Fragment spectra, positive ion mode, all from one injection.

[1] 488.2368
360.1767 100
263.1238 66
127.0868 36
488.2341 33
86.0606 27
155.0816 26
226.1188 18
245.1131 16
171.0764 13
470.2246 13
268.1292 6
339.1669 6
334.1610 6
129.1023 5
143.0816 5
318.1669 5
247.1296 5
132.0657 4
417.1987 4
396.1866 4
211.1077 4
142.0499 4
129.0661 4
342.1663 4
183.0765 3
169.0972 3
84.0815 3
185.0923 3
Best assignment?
By mass alone: 171.0764 C7H11N2O3+, 155.0816 C7H11N2O2+, 143.0816 C6H11N2O2+, 129.1023 C6H13N2O+, 127.0868 C6H11N2O+, 86.0606 C4H8NO+. Formula candidates: C20H34N5O9+ (score 0.10, explains 100%). RT = 0.7 min

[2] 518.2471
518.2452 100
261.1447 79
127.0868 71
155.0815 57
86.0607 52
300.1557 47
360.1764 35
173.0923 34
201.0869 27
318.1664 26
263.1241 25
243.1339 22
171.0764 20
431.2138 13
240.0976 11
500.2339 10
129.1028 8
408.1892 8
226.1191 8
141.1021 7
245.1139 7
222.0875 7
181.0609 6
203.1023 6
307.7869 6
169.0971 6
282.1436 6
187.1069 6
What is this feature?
By mass alone: 173.0923 C7H13N2O3+, 171.0764 C7H11N2O3+, 169.0971 C8H13N2O2+, 155.0815 C7H11N2O2+, 141.1021 C7H13N2O+, 129.1028 C6H13N2O+, 127.0868 C6H11N2O+, 86.0607 C4H8NO+. RT = 0.8 min

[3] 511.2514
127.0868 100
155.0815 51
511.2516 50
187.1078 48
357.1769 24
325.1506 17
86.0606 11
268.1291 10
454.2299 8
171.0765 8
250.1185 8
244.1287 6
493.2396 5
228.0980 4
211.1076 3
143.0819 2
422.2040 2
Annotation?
Fragment formulas: 187.1078 C8H15N2O3+, 155.0815 C7H11N2O2+, 127.0868 C6H11N2O+. [M+H]+ of C22H34N6O8; a weak lead is CC(NC(=O)C1CCCN1C(=O)CNC(=O)C1CC(O)CN1C(=O)C1CCCN1C(=O)CN)C(=O)O or something close to it. Likely class: Polypeptides. Estimated probability 0.62. RT = 0.8 min.
Ranked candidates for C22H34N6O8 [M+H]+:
CC(NC(=O)C1CCCN1C(=O)CNC(=O)C1CC(O)CN1C(=O)C1CCCN1C(=O)CN)C(=O)O, p=0.62
other, p=0.38

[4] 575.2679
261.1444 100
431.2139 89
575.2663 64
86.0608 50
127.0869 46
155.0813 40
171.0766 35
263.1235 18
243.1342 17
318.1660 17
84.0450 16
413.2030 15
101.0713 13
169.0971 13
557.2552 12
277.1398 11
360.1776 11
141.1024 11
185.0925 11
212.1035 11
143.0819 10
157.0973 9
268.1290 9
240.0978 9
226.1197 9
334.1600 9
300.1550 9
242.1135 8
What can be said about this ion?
By mass alone: 171.0766 C7H11N2O3+, 169.0971 C8H13N2O2+, 155.0813 C7H11N2O2+, 143.0819 C6H11N2O2+, 141.1024 C7H13N2O+, 127.0869 C6H11N2O+, 101.0713 C4H9N2O+, 84.0450 C4H6NO+. RT = 0.8 min

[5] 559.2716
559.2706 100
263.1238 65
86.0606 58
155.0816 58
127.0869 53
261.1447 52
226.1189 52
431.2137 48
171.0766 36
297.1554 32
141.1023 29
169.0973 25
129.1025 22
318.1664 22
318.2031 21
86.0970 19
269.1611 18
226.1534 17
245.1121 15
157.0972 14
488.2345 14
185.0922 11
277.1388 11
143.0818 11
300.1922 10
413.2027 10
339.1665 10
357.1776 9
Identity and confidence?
Assigned ions: 263.1238 C10H19N2O6+, 155.0816 C7H11N2O2+, 127.0869 C6H11N2O+, 86.0606 C4H8NO+. Tentative composition C23H39N6O10+. Estimated probability 0.63. RT = 0.7 min

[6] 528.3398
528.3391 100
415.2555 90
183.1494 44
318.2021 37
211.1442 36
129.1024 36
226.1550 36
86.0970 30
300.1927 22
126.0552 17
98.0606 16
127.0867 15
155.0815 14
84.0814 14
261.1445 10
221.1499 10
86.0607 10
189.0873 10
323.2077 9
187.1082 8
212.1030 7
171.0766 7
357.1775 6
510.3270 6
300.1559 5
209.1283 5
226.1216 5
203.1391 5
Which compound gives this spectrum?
Peaks explained: 415.2555 C19H35N4O6+, 318.2021 C14H28N3O5+, 183.1494 C10H19N2O+. Likely formula C25H45N5O7 ([M+H]+, ion C25H46N5O7+). Estimated probability 0.80. RT = 0.7 min

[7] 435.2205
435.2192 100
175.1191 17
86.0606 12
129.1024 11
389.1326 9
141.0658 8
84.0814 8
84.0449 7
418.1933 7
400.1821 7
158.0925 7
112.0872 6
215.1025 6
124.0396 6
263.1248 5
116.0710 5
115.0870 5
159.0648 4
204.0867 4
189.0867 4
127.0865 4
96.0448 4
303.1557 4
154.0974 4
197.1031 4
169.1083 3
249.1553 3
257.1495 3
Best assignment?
Mass differences fit NH3 to 418.1933. By mass alone: 158.0925 C6H12N3O2+, 141.0658 C6H9N2O2+, 129.1024 C6H13N2O+, 124.0396 C6H6NO2+, 112.0872 C5H10N3+, 86.0606 C4H8NO+, 84.0814 C5H10N+, 84.0449 C4H6NO+. Formula candidates: C16H31N6O8+ (score 0.34, explains 90%). RT = 0.6 min

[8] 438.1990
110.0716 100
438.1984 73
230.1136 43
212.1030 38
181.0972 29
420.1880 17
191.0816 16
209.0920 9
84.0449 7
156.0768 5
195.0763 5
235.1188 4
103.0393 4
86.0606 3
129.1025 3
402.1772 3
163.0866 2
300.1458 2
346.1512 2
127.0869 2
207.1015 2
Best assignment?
Mass differences fit H2O to 420.1880. By mass alone: 156.0768 C6H10N3O2+, 110.0716 C5H8N3+, 84.0449 C4H6NO+. Formula candidates: C19H28N5O7+ (score 0.37, explains 100%). RT = 0.7 min

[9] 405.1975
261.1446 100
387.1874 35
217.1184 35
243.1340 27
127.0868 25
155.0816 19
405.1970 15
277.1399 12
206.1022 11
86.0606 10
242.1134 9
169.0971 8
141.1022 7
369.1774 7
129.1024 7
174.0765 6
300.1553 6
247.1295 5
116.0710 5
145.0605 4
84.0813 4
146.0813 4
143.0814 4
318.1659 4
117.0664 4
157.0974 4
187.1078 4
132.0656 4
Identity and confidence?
Mass differences fit H2O to 387.1874. Main product ions: 387.1874 C16H27N4O7+, 261.1446 C11H21N2O5+. Tentative composition C16H29N4O8+. Estimated probability 0.55. RT = 0.7 min

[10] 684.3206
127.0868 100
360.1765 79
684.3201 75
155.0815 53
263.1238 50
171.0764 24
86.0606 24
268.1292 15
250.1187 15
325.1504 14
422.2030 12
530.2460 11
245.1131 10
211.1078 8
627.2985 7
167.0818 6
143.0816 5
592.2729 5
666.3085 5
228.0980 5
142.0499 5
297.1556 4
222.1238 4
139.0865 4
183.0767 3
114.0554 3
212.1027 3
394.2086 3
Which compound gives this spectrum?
By mass alone: 171.0764 C7H11N2O3+, 167.0818 C8H11N2O2+, 155.0815 C7H11N2O2+, 143.0816 C6H11N2O2+, 127.0868 C6H11N2O+, 86.0606 C4H8NO+. Formula candidates: C28H50N3O16+ (score 0.37, explains 100%). RT = 0.7 min

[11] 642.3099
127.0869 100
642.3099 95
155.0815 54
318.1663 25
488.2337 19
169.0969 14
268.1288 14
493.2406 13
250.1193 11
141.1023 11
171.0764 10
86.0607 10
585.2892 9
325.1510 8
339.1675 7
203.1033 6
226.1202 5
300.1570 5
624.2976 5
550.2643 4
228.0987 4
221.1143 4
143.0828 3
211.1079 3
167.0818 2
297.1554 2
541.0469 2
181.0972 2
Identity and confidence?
By mass alone: 171.0764 C7H11N2O3+, 169.0969 C8H13N2O2+, 155.0815 C7H11N2O2+, 141.1023 C7H13N2O+, 127.0869 C6H11N2O+. RT = 0.9 min

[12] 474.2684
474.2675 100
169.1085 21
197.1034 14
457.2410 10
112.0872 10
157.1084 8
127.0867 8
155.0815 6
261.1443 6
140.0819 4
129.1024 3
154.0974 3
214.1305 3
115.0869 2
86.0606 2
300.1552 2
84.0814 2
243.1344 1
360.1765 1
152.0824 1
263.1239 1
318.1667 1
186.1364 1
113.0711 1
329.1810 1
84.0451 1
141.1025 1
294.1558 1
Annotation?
By mass alone: 169.1085 C7H13N4O+, 157.1084 C6H13N4O+, 155.0815 C7H11N2O2+, 154.0974 C7H12N3O+, 140.0819 C6H10N3O+, 129.1024 C6H13N2O+, 127.0867 C6H11N2O+, 112.0872 C5H10N3+. RT = 0.7 min

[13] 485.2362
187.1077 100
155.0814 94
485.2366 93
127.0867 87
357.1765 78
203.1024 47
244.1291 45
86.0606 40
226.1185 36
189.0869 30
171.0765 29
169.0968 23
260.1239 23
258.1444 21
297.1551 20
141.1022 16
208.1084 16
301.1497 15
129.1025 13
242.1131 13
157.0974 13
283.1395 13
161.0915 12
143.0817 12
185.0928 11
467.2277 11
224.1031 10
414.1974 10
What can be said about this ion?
Likely formula C20H32N6O8 ([M+H]+, ion C20H33N6O8+). Likely class: Polypeptides. Estimated probability 0.90. RT = 0.8 min

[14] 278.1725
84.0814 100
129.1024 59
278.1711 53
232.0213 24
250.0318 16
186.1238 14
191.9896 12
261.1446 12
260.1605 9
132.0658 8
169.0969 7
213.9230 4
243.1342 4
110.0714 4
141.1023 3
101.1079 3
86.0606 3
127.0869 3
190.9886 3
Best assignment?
By mass alone: 132.0658 C5H10NO3+, 129.1024 C6H13N2O+, 84.0814 C5H10N+. Formula candidates: C12H20N7O+ (score 0.48, explains 42%). RT = 0.6 min

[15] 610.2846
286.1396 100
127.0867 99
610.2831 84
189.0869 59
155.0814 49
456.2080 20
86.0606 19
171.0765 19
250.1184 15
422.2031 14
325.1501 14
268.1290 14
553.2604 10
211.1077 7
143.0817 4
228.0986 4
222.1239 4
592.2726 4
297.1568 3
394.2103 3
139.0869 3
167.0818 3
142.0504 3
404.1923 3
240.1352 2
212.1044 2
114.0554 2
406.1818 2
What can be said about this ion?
[M+H]+ of C26H39N7O10; a weak lead is NCC(=O)N1CCCC1C(=O)N1CC(O)CC1C(=O)NCC(=O)N1CCCC1C(=O)N1CC(O)CC1C(=O)NCC(=O)O or something close to it. Estimated probability 0.62. RT = 0.8 min.
Ranked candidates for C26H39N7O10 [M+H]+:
NCC(=O)N1CCCC1C(=O)N1CC(O)CC1C(=O)NCC(=O)N1CCCC1C(=O)N1CC(O)CC1C(=O)NCC(=O)O, p=0.62
other, p=0.38

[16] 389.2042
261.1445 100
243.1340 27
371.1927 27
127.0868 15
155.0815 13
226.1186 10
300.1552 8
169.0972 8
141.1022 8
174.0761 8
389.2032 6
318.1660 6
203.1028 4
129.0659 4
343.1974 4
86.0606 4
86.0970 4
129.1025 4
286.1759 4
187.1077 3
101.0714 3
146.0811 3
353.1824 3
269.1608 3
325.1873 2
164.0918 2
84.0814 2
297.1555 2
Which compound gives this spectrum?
By mass alone: 174.0761 C7H12NO4+, 169.0972 C8H13N2O2+, 155.0815 C7H11N2O2+, 141.1022 C7H13N2O+, 127.0868 C6H11N2O+. Formula candidates: C16H29N4O7+ (score 0.49, explains 100%). RT = 0.7 min

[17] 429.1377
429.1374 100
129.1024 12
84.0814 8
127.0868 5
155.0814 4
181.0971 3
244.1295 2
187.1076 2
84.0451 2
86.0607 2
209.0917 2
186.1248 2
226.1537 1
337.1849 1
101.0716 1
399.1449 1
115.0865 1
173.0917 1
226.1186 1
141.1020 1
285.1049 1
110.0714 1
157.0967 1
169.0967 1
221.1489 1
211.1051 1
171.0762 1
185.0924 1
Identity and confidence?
By mass alone: 155.0814 C7H11N2O2+, 141.1020 C7H13N2O+, 129.1024 C6H13N2O+, 127.0868 C6H11N2O+, 115.0865 C5H11N2O+, 110.0714 C5H8N3+, 86.0607 C4H8NO+, 84.0814 C5H10N+. RT = 0.7 min

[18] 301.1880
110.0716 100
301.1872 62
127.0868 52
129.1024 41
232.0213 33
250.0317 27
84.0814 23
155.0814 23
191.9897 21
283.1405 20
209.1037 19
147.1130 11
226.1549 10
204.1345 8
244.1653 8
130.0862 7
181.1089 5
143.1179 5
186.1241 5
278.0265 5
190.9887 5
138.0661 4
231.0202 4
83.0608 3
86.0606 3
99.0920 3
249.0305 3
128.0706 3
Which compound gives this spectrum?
By mass alone: 155.0814 C7H11N2O2+, 147.1130 C6H15N2O2+, 143.1179 C7H15N2O+, 130.0862 C6H12NO2+, 129.1024 C6H13N2O+, 127.0868 C6H11N2O+, 110.0716 C5H8N3+, 84.0814 C5H10N+. Formula candidates: C13H25N4O4+ (score 0.31, explains 66%). RT = 0.6 min

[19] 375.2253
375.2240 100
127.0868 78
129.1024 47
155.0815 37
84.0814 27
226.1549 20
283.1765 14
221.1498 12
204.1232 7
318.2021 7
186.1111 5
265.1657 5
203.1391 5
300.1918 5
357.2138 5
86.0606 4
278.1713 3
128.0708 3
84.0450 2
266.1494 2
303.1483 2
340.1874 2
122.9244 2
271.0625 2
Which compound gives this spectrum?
By mass alone: 155.0815 C7H11N2O2+, 129.1024 C6H13N2O+, 127.0868 C6H11N2O+, 86.0606 C4H8NO+, 84.0814 C5H10N+. Formula candidates: C19H32N2NaO4+ (score 0.09, explains 79%). RT = 0.6 min

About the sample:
Source: Pseudomonas sp.
Instrument: Q-Exactive
Study design: Non-targeted MS/MS screening of three Pseudomonas isolates from agricultural soils that produce surfactant molecules. Cultures of each strain were analysed, apparently at different conditions or extraction types, alongside blanks and a QC.
Strain: SVMP4
Data set: Non-targted MS/MS Natural Product Screening of Pseudomonas strains
